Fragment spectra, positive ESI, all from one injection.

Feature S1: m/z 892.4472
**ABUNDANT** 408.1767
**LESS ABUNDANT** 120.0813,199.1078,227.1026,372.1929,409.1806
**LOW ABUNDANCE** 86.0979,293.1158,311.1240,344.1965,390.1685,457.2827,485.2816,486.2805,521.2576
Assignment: Likely formula C45H61N7O12 ([M+H]+, ion C45H62N7O12+). (p = 0.78). Retention time: 292 s.
Assigned peaks: 120.0813 C8H10N+; 199.1078 C9H15N2O3+; 227.1026 C10H15N2O4+; 344.1965 C19H26N3O3+

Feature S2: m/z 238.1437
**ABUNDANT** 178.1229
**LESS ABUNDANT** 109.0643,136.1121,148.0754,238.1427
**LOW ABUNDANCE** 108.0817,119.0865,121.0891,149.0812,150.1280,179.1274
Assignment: Likely formula C13H19NO3 ([M+H]+, ion C13H20NO3+). (p = 0.85). Retention time: 323 s.
Assigned peaks: 108.0817 C7H10N+; 109.0643 C7H9O+; 119.0865 C9H11+; 136.1121 C9H14N+; 148.0754 C9H10NO+; 150.1280 C10H16N+; 178.1229 C11H16NO+; 238.1427 C13H20NO3+ (precursor)

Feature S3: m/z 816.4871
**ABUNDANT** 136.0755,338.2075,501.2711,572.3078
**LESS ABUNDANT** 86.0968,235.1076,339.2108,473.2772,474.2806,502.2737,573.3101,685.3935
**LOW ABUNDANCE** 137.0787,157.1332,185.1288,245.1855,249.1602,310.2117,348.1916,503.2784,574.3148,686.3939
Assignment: Likely formula C41H65N7O10 ([M+H]+, ion C41H66N7O10+). (p = 0.75). Retention time: 327 s.
Assigned peaks: 86.0968 C5H12N+; 136.0755 C8H10NO+; 157.1332 C8H17N2O+; 185.1288 C9H17N2O2+; 235.1076 C12H15N2O3+; 245.1855 C12H25N2O3+; 249.1602 C14H21N2O2+; 310.2117 C16H28N3O3+; 348.1916 C18H26N3O4+; 572.3078 C29H42N5O7+

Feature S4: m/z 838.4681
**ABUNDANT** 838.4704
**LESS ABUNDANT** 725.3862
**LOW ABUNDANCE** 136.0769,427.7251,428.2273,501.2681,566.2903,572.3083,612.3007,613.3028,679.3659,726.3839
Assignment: Likely formula C41H65N7O10 ([M+Na]+, ion C41H65N7NaO10+). (p = 0.81). Retention time: 327 s.
Assigned peaks: 566.2903 C23H41N7NaO8+; 613.3028 C34H45O10+; 838.4704 C41H65N7NaO10+ (precursor)

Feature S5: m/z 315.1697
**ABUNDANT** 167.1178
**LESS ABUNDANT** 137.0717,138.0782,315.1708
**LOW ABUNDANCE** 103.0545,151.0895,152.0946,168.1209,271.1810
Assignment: Best ion formula, uncertain: C18H23N2O3+. (p = 0.59). Retention time: 336 s.
Assigned peaks: 103.0545 C8H7+; 137.0717 C7H9N2O+; 138.0782 C7H10N2O+•; 167.1178 C9H15N2O+; 271.1810 C17H23N2O+; 315.1708 C18H23N2O3+ (precursor)

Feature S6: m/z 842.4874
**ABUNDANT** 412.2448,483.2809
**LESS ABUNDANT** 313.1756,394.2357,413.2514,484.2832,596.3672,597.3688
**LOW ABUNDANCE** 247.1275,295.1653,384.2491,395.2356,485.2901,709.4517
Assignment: Best ion formula, uncertain: C39H68N7O13+. (p = 0.67). Retention time: 346 s.
Assigned peaks: 295.1653 C15H23N2O4+; 313.1756 C15H25N2O5+; 384.2491 C19H34N3O5+; 394.2357 C21H28N7O+; 413.2514 C18H33N6O5+; 485.2901 C29H41O6+; 709.4517 C35H61N6O9+

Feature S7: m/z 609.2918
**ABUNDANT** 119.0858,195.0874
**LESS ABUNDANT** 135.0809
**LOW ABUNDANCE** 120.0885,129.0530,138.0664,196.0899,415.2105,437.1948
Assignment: By mass alone: 135.0809 C9H11O+, 119.0858 C9H11+. Retention time: 377 s.

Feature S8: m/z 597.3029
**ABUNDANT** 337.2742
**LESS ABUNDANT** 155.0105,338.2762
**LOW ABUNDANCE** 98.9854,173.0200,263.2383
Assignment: Tentatively the lipid LPI 18:2 (C27H49O12P, [M+H]+). (p = 0.67). Retention time: 391 s.
Assigned peaks: 155.0105 C3H8O5P+; 173.0200 C3H10O6P+; 337.2742 C21H37O3+

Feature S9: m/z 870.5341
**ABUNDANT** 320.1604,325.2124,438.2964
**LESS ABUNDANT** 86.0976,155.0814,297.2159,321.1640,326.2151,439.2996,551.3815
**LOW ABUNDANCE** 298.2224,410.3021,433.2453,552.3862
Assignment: Best ion formula, uncertain: C45H72N7O10+. (p = 0.64). Retention time: 403 s.
Assigned peaks: 155.0814 C7H11N2O2+; 297.2159 C14H27N5O2+•; 320.1604 C16H22N3O4+; 433.2453 C22H33N4O5+; 551.3815 C29H51N4O6+

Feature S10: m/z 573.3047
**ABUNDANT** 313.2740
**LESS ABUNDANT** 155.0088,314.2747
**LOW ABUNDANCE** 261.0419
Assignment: Likely the lipid LPI 16:0 (C25H49O12P, [M+H]+). (p = 0.89). Retention time: 404 s.
Assigned peaks: 313.2740 C19H37O3+

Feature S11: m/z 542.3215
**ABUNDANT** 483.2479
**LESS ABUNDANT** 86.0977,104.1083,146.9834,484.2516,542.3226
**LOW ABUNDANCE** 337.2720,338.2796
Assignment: Likely the lipid LPC 18:2 (C26H50NO7P, [M+Na]+). This scan alone may not settle the call. (p = 0.76). Retention time: 408 s.
Assigned peaks: 146.9834 C4H4O4P+; 337.2720 C19H38NaO3+; 483.2479 C23H41NaO7P+; 542.3226 C26H50NNaO7P+ (precursor)

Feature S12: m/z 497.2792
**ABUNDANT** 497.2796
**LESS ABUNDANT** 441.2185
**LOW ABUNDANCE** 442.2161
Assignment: Likely formula C24H40N4O5S ([M+H]+, ion C24H41N4O5S+). This scan alone may not settle the call. (p = 0.75). Retention time: 490 s.
Possible structures for C24H40N4O5S [M+H]+ (probability): 0.39 Cc1c(C)c(S(=O)(=O)NC(N)=NCCCC(N)C(=O)OC(C)(C)C)c(C)c2c1OC(C)(C)CC2; 0.04 Cc1c(C)c(S(=O)(=O)NC(N)=NCCCCNC(=O)OC(C)(C)C)c(C)c2c1OC(C)(C)CC2; 0.57 something else
Assigned peaks: 441.2185 C20H33N4O5S+; 497.2796 C24H41N4O5S+ (precursor)

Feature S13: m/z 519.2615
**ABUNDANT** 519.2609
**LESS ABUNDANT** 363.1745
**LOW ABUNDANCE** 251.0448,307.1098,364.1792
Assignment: Likely formula C24H40N4O5S ([M+Na]+, ion C24H40N4NaO5S+). Another ion of the same compound would help confirm this. (p = 0.73). Retention time: 490 s.
Assigned peaks: 307.1098 C13H20N2NaO3S+; 519.2609 C24H40N4NaO5S+ (precursor)

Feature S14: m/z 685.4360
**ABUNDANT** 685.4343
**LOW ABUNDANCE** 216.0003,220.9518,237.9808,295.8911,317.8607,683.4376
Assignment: Composition C42H63NaO4P+; not identified further. Another ion of the same compound would help confirm this. Retention time: 702 s.

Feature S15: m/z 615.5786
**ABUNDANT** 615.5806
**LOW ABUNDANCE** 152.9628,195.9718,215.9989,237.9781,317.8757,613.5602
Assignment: Reads as inorganic or metal-containing ion. (p = 0.80). Retention time: 712 s.

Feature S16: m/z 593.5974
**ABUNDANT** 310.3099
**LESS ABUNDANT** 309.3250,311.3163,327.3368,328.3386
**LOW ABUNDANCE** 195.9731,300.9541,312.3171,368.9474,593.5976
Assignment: Tentatively CCCCCCCCCCCCCCCCCC(=O)NCCNC(=O)CCCCCCCCCCCCCCCCC or a related isomer (C38H76N2O2, [M+H]+). This scan alone may not settle the call. (p = 0.69). Retention time: 717 s.
Possible structures for C38H76N2O2 [M+H]+ (probability): 0.69 CCCCCCCCCCCCCCCCCC(=O)NCCNC(=O)CCCCCCCCCCCCCCCCC; 0.31 something else
Assigned peaks: 310.3099 C20H40NO+; 327.3368 C20H43N2O+; 593.5976 C38H77N2O2+ (precursor)

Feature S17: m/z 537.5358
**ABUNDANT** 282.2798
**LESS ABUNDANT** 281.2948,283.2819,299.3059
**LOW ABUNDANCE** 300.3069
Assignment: Tentatively N-[2-(hexadecanoylamino)ethyl]hexadecanamide, CCCCCCCCCCCCCCCC(=O)NCCNC(=O)CCCCCCCCCCCCCCC or a related isomer (C34H68N2O2, [M+H]+). Likely class: Fatty Acyls. (p = 0.68). Retention time: 719 s.
Possible structures for C34H68N2O2 [M+H]+ (probability): 0.68 N-[2-(hexadecanoylamino)ethyl]hexadecanamide, CCCCCCCCCCCCCCCC(=O)NCCNC(=O)CCCCCCCCCCCCCCC; 0.32 something else
Assigned peaks: 281.2948 C18H37N2+; 282.2798 C18H36NO+; 299.3059 C18H39N2O+

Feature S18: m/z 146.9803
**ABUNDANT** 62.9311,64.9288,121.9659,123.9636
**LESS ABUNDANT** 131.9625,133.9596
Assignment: Reads as inorganic or metal-containing ion. (p = 0.80). Retention time: 787 s.

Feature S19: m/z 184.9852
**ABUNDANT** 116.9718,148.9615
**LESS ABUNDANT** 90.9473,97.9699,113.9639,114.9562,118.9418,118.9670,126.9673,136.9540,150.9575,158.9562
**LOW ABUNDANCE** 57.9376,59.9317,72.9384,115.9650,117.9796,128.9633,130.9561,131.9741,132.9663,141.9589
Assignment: Reads as inorganic or metal-containing ion. (p = 0.80). Retention time: 794 s.

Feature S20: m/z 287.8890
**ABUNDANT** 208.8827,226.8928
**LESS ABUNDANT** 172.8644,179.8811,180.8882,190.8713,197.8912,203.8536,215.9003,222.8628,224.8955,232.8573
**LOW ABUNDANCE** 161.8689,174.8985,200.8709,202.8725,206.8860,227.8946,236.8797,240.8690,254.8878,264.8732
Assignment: Reads as inorganic or metal-containing ion. (p = 0.80). Retention time: 798 s.

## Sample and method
Source given for the study: food metagenome
Instrument: maXis
Method: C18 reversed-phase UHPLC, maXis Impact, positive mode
Extract: ethanol
Material: coffee
Dataset: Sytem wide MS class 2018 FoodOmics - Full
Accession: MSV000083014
